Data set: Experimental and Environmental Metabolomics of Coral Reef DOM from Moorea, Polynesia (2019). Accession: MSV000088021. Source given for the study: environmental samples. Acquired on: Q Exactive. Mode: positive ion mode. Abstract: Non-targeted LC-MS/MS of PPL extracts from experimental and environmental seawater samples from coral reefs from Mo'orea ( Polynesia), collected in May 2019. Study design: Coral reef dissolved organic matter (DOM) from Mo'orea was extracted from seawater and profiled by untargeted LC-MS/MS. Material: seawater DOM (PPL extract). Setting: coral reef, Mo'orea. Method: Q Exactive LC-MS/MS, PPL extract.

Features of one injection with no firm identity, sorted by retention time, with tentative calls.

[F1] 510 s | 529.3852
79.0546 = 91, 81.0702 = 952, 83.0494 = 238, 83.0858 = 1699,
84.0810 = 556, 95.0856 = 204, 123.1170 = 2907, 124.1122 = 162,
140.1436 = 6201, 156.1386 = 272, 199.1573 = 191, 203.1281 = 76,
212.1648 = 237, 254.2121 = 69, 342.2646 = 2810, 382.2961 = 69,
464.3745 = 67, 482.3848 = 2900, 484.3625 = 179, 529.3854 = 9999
Ion formula probably C28H53N2O7+. Estimated probability 0.58.
Peak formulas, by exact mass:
- 529.3854 precursor
- 342.2646 C19H36NO4+
- 156.1386 C9H18NO+
- 140.1436 C9H18N+
- 123.1170 C9H15+
- 84.0810 C5H10N+
- 83.0858 C6H11+
- 81.0702 C6H9+

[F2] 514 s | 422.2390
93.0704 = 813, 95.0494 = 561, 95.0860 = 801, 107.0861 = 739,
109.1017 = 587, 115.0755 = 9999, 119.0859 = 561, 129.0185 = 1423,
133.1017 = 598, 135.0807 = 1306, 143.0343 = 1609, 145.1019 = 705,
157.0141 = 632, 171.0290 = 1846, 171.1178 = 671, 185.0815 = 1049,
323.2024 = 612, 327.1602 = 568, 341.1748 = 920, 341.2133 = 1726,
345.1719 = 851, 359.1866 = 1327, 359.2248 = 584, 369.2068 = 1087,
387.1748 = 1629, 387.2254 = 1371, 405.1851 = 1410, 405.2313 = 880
Ion formula probably C19H36NO9+. Estimated probability 0.56.
Peak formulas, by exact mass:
- 387.2254 C19H33NO7+•
- 185.0815 C9H13O4+
- 171.1178 C13H15+
- 171.0290 C7H7O5+
- 157.0141 C6H5O5+
- 145.1019 C11H13+
- 143.0343 C6H7O4+
- 135.0807 C9H11O+
- 133.1017 C10H13+
- 129.0185 C5H5O4+
- 119.0859 C9H11+
- 115.0755 C6H11O2+
- 109.1017 C8H13+
- 107.0861 C8H11+
- 95.0860 C7H11+
- 95.0494 C6H7O+
- 93.0704 C7H9+

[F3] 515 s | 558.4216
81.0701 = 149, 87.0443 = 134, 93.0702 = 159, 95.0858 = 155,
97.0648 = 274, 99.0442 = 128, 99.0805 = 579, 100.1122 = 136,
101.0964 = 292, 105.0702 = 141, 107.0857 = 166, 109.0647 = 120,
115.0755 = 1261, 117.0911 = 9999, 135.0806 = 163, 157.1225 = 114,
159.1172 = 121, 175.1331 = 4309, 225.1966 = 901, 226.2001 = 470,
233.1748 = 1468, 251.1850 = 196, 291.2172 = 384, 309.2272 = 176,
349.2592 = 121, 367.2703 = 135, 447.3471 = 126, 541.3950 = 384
Tentatively PPG (9), CC(O)COC(C)COC(C)COC(C)COC(C)COC(C)COC(C)COC(C)COC(C)CO (C27H56O10, [M+NH4]+). Likely class: Organooxygen compounds. Estimated probability 0.66.
Structure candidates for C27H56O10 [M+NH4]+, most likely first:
- PPG (9), CC(O)COC(C)COC(C)COC(C)COC(C)COC(C)COC(C)COC(C)COC(C)CO: 0.66
- something else: 0.34
Peak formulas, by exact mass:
- 233.1748 C12H25O4+
- 175.1331 C9H19O3+
- 117.0911 C6H13O2+
- 115.0755 C6H11O2+
- 99.0805 C6H11O+

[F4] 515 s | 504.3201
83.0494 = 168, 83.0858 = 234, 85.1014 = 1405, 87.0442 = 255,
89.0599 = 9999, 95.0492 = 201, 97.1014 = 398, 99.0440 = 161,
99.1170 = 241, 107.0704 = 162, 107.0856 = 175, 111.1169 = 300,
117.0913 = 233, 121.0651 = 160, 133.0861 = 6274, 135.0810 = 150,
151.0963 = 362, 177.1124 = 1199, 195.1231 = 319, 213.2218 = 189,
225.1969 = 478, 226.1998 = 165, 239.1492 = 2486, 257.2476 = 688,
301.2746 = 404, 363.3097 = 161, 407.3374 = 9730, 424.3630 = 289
Likely C12-alkyl-5-ethoxy-sulfate, CCCCCCCCCCCCOCCOCCOCCOCCOCCOS(=O)(=O)O or a close isomer (C22H46O9S, [M+NH4]+). Estimated probability 0.74.
Structure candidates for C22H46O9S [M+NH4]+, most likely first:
- C12-alkyl-5-ethoxy-sulfate, CCCCCCCCCCCCOCCOCCOCCOCCOCCOS(=O)(=O)O: 0.74
- something else: 0.26
Peak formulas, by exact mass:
- 407.3374 C22H47O6+
- 301.2746 C18H37O3+
- 257.2476 C16H33O2+
- 239.1492 C10H23O6+
- 177.1124 C8H17O4+
- 133.0861 C6H13O3+
- 89.0599 C4H9O2+
- 85.1014 C6H13+

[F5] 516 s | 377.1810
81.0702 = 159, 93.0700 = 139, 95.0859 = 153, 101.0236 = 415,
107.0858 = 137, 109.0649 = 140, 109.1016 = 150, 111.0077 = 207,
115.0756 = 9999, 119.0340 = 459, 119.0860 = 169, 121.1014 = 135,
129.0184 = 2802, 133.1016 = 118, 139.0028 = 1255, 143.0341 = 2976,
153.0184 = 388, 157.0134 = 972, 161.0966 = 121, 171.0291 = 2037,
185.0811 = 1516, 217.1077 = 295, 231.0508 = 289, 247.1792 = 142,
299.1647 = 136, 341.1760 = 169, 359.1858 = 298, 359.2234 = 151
Tentatively CCCCOC(=O)CC(O)(CC(=O)OCCCC)C(=O)OCC(=O)OC or a related isomer (C17H28O9, [M+H]+). Estimated probability 0.52.
Peak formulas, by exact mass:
- 185.0811 C9H13O4+
- 171.0291 C7H7O5+
- 157.0134 C6H5O5+
- 143.0341 C6H7O4+
- 129.0184 C5H5O4+
- 119.0340 C4H7O4+
- 115.0756 C6H11O2+
- 101.0236 C4H5O3+

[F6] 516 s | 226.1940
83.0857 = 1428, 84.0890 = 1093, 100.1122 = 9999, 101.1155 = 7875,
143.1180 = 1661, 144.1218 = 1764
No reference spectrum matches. Formula: undetermined.

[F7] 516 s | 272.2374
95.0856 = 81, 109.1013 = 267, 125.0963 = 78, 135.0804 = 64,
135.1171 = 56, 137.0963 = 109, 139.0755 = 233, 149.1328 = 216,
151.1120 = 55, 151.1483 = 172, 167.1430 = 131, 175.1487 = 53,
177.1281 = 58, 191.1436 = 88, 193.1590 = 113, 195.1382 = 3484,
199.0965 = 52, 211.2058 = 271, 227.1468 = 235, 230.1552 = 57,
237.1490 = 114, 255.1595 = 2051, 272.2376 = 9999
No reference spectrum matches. Formula: undetermined. Small ions: 149.1328 C11H17+, 109.1013 C8H13+.

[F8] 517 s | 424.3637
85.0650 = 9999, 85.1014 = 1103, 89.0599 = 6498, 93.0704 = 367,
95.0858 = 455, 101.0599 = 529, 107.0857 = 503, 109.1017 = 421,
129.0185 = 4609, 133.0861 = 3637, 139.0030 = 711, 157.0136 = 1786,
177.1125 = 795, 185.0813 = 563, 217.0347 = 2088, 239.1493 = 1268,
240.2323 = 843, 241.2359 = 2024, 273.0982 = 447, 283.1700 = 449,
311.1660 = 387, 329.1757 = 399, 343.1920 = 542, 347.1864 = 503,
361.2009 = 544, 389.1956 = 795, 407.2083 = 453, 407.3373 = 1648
Likely Laureth-5, CCCCCCCCCCCCOCCOCCOCCOCCOCCO or a close isomer (C22H46O6, [M+NH4]+). Estimated probability 0.77.
Structure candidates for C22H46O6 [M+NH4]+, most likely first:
- Laureth-5, CCCCCCCCCCCCOCCOCCOCCOCCOCCO: 0.16
- something else: 0.84
Peak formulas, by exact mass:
- 407.3373 C22H47O6+
- 239.1493 C10H23O6+
- 109.1017 C8H13+
- 107.0857 C8H11+
- 101.0599 C5H9O2+
- 95.0858 C7H11+
- 85.1014 C6H13+
- 85.0650 C5H9O+
